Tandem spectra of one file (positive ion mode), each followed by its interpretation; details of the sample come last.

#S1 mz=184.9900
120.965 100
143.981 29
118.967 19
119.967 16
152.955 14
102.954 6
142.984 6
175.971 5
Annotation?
Likely inorganic or metal-containing ion. Estimated probability 0.80. Observed at 580 s.

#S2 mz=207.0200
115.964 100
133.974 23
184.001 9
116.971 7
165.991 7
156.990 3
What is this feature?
Likely inorganic or metal-containing ion. A better scan would help confirm this. Estimated probability 0.78. Observed at 592 s.

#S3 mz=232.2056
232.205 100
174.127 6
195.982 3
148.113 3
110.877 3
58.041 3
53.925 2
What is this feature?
Composition C16H26N+; not identified further. Observed at 585 s.

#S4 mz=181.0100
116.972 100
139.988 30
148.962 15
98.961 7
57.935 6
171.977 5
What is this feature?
Likely inorganic or metal-containing ion. Estimated probability 0.80. Observed at 579 s.

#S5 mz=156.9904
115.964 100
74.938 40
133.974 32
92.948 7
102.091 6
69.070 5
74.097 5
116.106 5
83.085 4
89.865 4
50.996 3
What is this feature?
Likely inorganic or metal-containing ion. Estimated probability 0.80. Observed at 579 s.

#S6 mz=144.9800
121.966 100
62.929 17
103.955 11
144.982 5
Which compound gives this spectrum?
Likely inorganic or metal-containing ion. A better scan would help confirm this. Estimated probability 0.75. Observed at 588 s.

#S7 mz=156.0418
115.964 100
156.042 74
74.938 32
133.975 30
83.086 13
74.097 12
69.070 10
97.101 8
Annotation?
Likely inorganic or metal-containing ion. A better scan would help confirm this. Estimated probability 0.78. Observed at 574 s.

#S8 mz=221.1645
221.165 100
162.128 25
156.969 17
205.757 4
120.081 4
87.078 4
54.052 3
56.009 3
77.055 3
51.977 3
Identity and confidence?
Composition C13H21N2O+; not identified further. A better scan would help confirm this. Observed at 574 s.

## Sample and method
Source: Rattus
Instrument: Q Exactive
Preparation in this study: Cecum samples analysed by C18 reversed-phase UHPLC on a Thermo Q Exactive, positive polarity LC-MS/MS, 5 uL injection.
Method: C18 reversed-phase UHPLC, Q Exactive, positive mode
Material: cecum
Title: SEED - Rat Cecum
Accession: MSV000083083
